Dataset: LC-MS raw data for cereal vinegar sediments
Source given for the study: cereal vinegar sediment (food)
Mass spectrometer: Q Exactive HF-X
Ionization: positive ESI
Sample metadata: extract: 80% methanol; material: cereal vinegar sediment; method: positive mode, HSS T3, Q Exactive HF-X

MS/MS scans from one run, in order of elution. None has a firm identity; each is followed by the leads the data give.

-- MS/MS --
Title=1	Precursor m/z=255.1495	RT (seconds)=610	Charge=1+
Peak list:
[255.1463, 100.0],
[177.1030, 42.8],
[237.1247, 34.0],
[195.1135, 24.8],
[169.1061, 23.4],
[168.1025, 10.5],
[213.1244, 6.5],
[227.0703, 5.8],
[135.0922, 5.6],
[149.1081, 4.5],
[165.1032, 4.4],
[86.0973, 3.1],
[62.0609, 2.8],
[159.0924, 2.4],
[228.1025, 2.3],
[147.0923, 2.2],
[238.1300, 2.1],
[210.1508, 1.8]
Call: Neutral losses: C6H6 to 177.1030. By mass alone: 165.1032 C9H13N2O+, 159.0924 C10H11N2+, 149.1081 C9H13N2+, 147.0923 C9H11N2+, 135.0922 C8H11N2+, 86.0973 C5H12N+, 62.0609 C2H8NO+.

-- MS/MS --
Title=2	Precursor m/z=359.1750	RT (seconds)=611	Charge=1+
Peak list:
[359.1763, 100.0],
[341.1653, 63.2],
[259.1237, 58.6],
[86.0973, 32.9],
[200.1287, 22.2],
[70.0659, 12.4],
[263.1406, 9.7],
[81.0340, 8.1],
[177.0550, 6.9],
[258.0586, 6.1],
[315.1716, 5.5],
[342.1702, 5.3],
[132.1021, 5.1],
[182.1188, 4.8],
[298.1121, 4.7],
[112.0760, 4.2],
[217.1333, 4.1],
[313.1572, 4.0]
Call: Neutral losses: H2O to 341.1653. By mass alone: 112.0760 C6H10NO+, 86.0973 C5H12N+, 81.0340 C5H5O+, 70.0659 C4H8N+. Often a marker: 86.0973 (leucine or isoleucine immonium), 70.0659 (proline immonium); isomers are possible. Ranked ion formulas (unconfirmed): C15H27N4O4S+ (score 0.09, explains 77%).

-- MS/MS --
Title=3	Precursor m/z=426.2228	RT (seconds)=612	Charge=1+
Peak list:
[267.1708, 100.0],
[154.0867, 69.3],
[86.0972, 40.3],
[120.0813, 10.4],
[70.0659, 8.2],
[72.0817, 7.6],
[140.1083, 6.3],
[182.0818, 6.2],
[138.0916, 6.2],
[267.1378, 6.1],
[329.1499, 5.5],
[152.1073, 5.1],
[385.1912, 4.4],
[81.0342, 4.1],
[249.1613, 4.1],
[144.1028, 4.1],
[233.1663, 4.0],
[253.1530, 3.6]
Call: By mass alone: 154.0867 C8H12NO2+, 152.1073 C9H14NO+, 140.1083 C8H14NO+, 120.0813 C8H10N+, 86.0972 C5H12N+, 72.0817 C4H10N+, 70.0659 C4H8N+. Often a marker: 86.0972 (leucine or isoleucine immonium); isomers are possible. Ranked ion formulas (unconfirmed): C20H32N3O7+ (score 0.38, explains 87%).

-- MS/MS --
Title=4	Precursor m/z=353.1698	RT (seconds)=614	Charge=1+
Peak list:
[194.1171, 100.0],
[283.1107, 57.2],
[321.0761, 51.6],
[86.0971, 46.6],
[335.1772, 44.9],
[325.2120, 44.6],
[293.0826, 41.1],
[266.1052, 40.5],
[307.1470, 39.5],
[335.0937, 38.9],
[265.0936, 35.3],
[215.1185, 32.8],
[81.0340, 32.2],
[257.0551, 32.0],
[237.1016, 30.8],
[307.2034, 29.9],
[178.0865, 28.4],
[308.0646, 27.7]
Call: By mass alone: 86.0971 C5H12N+, 81.0340 C5H5O+. Often a marker: 86.0971 (leucine or isoleucine immonium); isomers are possible.

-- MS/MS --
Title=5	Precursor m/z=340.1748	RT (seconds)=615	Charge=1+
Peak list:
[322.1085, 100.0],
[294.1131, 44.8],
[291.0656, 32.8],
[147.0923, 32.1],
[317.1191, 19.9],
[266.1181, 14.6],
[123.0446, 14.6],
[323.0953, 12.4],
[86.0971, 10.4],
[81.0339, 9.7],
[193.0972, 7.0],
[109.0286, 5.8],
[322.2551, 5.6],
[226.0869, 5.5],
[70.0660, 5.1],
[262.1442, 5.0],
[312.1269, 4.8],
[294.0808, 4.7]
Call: By mass alone: 147.0923 C9H11N2+, 123.0446 C7H7O2+, 109.0286 C6H5O2+, 86.0971 C5H12N+, 81.0339 C5H5O+, 70.0660 C4H8N+.

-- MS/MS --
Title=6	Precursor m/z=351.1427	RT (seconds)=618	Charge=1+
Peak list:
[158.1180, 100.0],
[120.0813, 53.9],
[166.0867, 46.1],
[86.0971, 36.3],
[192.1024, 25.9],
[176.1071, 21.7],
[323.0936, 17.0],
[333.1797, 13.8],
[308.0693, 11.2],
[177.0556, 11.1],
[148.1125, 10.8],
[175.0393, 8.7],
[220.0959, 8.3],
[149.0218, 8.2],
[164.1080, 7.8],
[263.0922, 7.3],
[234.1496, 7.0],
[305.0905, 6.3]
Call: By mass alone: 164.1080 C10H14NO+, 158.1180 C8H16NO2+, 148.1125 C10H14N+, 120.0813 C8H10N+, 86.0971 C5H12N+. Often a marker: 120.0813 (phenylalanine immonium), 86.0971 (leucine or isoleucine immonium); isomers are possible.

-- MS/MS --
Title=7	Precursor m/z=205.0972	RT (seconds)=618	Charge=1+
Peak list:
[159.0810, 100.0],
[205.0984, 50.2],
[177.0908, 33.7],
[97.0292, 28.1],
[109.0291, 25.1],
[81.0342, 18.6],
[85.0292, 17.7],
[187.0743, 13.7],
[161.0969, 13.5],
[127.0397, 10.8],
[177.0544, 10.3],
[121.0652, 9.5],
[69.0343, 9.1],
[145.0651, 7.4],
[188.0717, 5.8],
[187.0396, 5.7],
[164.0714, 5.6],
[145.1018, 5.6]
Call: Composition C11H13N2O2+; not identified further.

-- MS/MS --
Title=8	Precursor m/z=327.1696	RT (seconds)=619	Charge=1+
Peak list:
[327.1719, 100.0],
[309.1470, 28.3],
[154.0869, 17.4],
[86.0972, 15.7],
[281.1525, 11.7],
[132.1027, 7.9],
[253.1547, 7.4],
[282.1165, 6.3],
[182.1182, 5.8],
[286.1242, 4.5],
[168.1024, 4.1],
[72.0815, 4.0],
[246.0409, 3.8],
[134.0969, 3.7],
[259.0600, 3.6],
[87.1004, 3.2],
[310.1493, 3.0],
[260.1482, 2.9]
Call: By mass alone: 154.0869 C8H12NO2+, 134.0969 C9H12N+, 132.1027 C6H14NO2+, 86.0972 C5H12N+, 72.0815 C4H10N+. Often a marker: 86.0972 (leucine or isoleucine immonium); isomers are possible.

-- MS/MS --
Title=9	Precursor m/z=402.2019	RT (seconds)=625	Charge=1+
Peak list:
[144.1026, 100.0] (C7H14NO2+),
[384.1578, 27.4],
[70.0659, 25.2] (C4H8N+),
[331.1158, 20.4],
[86.0969, 17.9] (C5H12N+),
[120.0812, 17.8] (C8H10N+),
[167.0706, 17.4] (C9H11O3+),
[315.0859, 16.1],
[168.0742, 15.0],
[231.1135, 14.2] (C13H15N2O2+),
[217.0871, 11.4] (C13H13O3+),
[292.1047, 10.9],
[190.0866, 9.6] (C11H12NO2+),
[316.0897, 9.5],
[289.1192, 9.4] (C15H17N2O4+),
[81.0340, 9.4] (C5H5O+),
[90.0554, 8.8] (C3H8NO2+),
[352.1290, 8.4]
Call: Ion formula probably C21H28N3O5+. Confidence 0.58.

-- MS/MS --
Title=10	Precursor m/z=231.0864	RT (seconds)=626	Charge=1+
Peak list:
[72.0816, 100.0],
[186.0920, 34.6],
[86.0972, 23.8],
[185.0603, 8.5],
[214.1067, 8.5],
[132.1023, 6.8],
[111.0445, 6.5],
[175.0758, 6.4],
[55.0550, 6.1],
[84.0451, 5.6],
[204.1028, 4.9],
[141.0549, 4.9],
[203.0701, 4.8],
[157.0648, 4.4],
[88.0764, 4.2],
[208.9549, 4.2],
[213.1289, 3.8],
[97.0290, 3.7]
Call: By mass alone: 111.0445 C6H7O2+, 84.0451 C4H6NO+, 72.0816 C4H10N+, 55.0550 C4H7+.

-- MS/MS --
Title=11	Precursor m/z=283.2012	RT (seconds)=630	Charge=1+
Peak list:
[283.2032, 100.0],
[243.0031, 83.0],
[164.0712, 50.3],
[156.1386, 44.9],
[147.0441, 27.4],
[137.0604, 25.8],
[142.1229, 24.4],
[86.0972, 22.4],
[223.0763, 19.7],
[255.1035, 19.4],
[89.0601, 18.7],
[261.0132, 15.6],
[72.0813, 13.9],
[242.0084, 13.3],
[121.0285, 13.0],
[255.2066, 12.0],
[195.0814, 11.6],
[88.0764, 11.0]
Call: Ion formula probably C15H27N2O3+. A better scan would help confirm this.

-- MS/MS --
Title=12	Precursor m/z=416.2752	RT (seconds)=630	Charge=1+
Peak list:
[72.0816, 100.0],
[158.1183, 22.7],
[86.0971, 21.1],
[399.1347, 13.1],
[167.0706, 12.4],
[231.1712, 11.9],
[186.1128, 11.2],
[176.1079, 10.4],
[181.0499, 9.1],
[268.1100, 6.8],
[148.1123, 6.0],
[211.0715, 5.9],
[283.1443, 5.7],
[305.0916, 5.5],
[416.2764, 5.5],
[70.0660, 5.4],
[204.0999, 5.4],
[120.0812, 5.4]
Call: By mass alone: 158.1183 C8H16NO2+, 148.1123 C10H14N+, 120.0812 C8H10N+, 86.0971 C5H12N+, 72.0816 C4H10N+, 70.0660 C4H8N+. Often a marker: 86.0971 (leucine or isoleucine immonium); isomers are possible. Ranked ion formulas (unconfirmed): C20H38N3O6+ (score 0.30, explains 80%).

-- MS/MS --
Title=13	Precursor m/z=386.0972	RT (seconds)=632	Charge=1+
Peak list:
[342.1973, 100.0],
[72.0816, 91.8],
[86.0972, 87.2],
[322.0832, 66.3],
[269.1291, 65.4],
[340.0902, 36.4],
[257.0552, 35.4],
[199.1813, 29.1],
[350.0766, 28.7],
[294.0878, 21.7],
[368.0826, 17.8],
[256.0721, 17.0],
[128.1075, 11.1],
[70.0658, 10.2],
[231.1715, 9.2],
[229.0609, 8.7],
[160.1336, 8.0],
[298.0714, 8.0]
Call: Neutral losses: CH2O2 + H2O to 322.0832, C5H7NO3 to 257.0552. By mass alone: 160.1336 C8H18NO2+, 128.1075 C7H14NO+, 86.0972 C5H12N+, 72.0816 C4H10N+, 70.0658 C4H8N+. Often a marker: 86.0972 (leucine or isoleucine immonium); isomers are possible.

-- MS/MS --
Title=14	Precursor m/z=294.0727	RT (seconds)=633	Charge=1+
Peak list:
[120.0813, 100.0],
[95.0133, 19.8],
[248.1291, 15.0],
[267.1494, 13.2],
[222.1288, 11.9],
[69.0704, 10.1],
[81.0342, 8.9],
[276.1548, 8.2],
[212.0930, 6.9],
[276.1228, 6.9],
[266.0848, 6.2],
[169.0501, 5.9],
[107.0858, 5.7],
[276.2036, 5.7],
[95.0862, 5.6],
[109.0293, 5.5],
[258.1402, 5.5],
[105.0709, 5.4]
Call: By mass alone: 120.0813 C8H10N+, 109.0293 C6H5O2+, 107.0858 C8H11+, 105.0709 C8H9+, 95.0862 C7H11+, 95.0133 C5H3O2+, 81.0342 C5H5O+, 69.0704 C5H9+. Often a marker: 120.0813 (phenylalanine immonium); isomers are possible.

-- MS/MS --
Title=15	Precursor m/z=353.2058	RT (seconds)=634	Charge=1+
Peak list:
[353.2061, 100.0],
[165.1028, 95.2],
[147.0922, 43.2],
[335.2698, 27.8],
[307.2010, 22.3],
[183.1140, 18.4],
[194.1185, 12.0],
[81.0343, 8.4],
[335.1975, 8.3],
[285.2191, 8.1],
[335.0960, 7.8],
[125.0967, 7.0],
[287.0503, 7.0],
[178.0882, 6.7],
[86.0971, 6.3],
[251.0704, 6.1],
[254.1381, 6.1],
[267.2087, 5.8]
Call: Neutral losses: CH2O2 to 307.2010. By mass alone: 165.1028 C9H13N2O+, 147.0922 C9H11N2+, 125.0967 C8H13O+, 86.0971 C5H12N+, 81.0343 C5H5O+. Ranked ion formulas (unconfirmed): C18H29N2O5+ (score 0.36, explains 61%).

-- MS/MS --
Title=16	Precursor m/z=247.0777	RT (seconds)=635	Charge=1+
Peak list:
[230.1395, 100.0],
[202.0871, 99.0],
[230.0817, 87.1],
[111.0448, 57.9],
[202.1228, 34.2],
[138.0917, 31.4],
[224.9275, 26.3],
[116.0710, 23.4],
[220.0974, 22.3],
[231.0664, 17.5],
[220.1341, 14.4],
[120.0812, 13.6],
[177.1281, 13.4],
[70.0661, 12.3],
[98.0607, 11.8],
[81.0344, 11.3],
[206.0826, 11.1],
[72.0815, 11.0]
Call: By mass alone: 111.0448 C6H7O2+, 81.0344 C5H5O+.

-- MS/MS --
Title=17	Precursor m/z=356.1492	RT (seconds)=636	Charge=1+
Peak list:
[356.1517, 100.0] (C20H22NO5+ precursor),
[244.0981, 25.7] (C14H14NO3+),
[272.0935, 21.1] (C15H14NO4+ (loss of C5H8O)),
[86.0969, 17.3] (C5H12N+),
[338.1031, 13.0],
[137.0598, 11.4] (C8H9O2+),
[310.1450, 9.4] (C19H20NO3+ (loss of CH2O2)),
[296.0930, 9.2] (C17H14NO4+ (loss of C3H8O)),
[296.1294, 8.9] (C18H18NO3+ (loss of C2H4O2)),
[200.1078, 8.8] (C13H14NO+),
[310.1075, 7.2] (C18H16NO4+ (loss of C2H6O)),
[138.0636, 7.2],
[81.0341, 7.0] (C5H5O+),
[288.0867, 7.0],
[216.1031, 6.9] (C13H14NO2+),
[268.0962, 6.4],
[164.0705, 6.2] (C9H10NO2+),
[95.0498, 6.1] (C6H7O+)
Call: Likely formula C20H21NO5 ([M+H]+, ion C20H22NO5+). Confidence 0.83.

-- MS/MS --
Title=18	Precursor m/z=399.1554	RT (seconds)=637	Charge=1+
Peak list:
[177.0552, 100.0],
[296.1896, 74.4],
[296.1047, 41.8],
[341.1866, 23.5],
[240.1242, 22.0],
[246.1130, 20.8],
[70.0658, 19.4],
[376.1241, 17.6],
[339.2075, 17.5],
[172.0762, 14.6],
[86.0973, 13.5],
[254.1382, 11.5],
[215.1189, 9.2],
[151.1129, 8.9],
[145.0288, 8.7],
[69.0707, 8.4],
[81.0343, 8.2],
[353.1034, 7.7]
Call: By mass alone: 151.1129 C10H15O+, 86.0973 C5H12N+, 81.0343 C5H5O+, 70.0658 C4H8N+, 69.0707 C5H9+. Often a marker: 70.0658 (proline immonium); isomers are possible.

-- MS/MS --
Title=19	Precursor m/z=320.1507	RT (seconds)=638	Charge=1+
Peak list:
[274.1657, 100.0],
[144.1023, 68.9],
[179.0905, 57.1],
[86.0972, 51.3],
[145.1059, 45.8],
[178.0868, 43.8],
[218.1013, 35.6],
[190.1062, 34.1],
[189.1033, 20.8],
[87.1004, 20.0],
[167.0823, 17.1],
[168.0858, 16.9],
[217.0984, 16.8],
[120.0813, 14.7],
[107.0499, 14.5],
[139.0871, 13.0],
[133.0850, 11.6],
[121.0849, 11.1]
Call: By mass alone: 167.0823 C8H11N2O2+, 144.1023 C7H14NO2+, 139.0871 C7H11N2O+, 120.0813 C8H10N+, 107.0499 C7H7O+, 86.0972 C5H12N+. Often a marker: 86.0972 (leucine or isoleucine immonium); isomers are possible.

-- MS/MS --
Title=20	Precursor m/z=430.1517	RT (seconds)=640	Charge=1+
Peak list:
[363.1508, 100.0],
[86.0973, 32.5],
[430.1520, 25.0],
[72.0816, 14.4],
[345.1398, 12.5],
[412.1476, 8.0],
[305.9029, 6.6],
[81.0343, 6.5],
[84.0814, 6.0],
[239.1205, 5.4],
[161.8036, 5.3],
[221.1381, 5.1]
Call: By mass alone: 86.0973 C5H12N+, 84.0814 C5H10N+, 81.0343 C5H5O+, 72.0816 C4H10N+. Often a marker: 86.0973 (leucine or isoleucine immonium); isomers are possible.

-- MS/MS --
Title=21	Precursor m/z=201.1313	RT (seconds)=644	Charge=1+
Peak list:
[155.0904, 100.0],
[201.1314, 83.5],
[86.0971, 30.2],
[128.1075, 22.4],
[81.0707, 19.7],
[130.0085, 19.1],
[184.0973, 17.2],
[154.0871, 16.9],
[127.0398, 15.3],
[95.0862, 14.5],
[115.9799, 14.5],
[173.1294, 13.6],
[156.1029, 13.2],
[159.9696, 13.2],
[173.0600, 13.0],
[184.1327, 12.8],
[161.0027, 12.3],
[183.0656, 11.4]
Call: Ion formula probably C10H18NO3+. What was isolated is the M+1 isotope of that ion.

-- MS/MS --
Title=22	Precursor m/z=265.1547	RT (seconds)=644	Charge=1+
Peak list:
[72.0816, 100.0] (C4H10N+),
[220.1333, 52.7] (C13H18NO2+ (loss of CH3NO)),
[265.1558, 32.9] (C14H21N2O3+ precursor),
[118.0869, 18.5] (C5H12NO2+),
[137.1077, 7.4] (C8H13N2+),
[81.0344, 5.3] (C5H5O+),
[121.0653, 4.6] (C8H9O+),
[221.1660, 3.6],
[205.0501, 3.4],
[55.0550, 3.2],
[163.0760, 3.1],
[173.0609, 2.8],
[205.0878, 2.6],
[123.0920, 2.5],
[178.0868, 2.3],
[81.0706, 2.3],
[243.0908, 2.2],
[182.9027, 2.1]
Call: Likely formula C14H20N2O3 ([M+H]+, ion C14H21N2O3+). Likely class: Carboxylic acids and derivatives. Confidence 0.83.

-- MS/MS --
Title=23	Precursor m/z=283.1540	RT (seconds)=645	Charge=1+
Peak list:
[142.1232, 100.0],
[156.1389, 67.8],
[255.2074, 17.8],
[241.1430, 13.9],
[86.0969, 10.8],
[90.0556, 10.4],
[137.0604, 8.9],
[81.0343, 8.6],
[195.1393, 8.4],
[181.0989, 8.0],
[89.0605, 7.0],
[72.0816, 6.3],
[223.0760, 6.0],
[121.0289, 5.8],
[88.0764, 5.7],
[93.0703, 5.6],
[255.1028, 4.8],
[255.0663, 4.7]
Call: By mass alone: 142.1232 C8H16NO+, 93.0703 C7H9+, 90.0556 C3H8NO2+, 89.0605 C4H9O2+, 88.0764 C4H10NO+, 86.0969 C5H12N+, 81.0343 C5H5O+, 72.0816 C4H10N+.

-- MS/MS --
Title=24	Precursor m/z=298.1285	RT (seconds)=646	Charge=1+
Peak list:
[144.1024, 100.0] (C7H14NO2+),
[81.0344, 93.5] (C5H5O+),
[257.0966, 88.9],
[228.1035, 82.7],
[280.0981, 76.6],
[252.1037, 76.5],
[86.0971, 65.3] (C5H12N+),
[179.0705, 65.0] (C10H11O3+),
[270.0773, 62.0],
[191.0693, 58.8],
[224.1070, 56.2],
[252.1619, 47.4],
[270.1118, 46.0] (C13H18O6+•),
[221.0823, 44.2] (C12H13O4+ (loss of C2H7NO2)),
[280.0634, 44.1],
[95.0134, 43.1] (C5H3O2+),
[212.1119, 42.7],
[191.0850, 42.4]
Call: Ion formula probably C14H20NO6+. Confidence 0.57.

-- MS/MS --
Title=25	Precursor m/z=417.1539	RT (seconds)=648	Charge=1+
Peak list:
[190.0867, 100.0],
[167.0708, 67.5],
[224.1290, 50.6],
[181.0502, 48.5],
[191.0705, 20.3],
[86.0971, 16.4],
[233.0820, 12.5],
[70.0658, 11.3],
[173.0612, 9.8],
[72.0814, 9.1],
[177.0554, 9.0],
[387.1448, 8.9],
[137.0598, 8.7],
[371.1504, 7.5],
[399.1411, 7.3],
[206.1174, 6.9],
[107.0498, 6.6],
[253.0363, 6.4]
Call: By mass alone: 107.0498 C7H7O+, 86.0971 C5H12N+, 72.0814 C4H10N+, 70.0658 C4H8N+. Often a marker: 86.0971 (leucine or isoleucine immonium); isomers are possible.
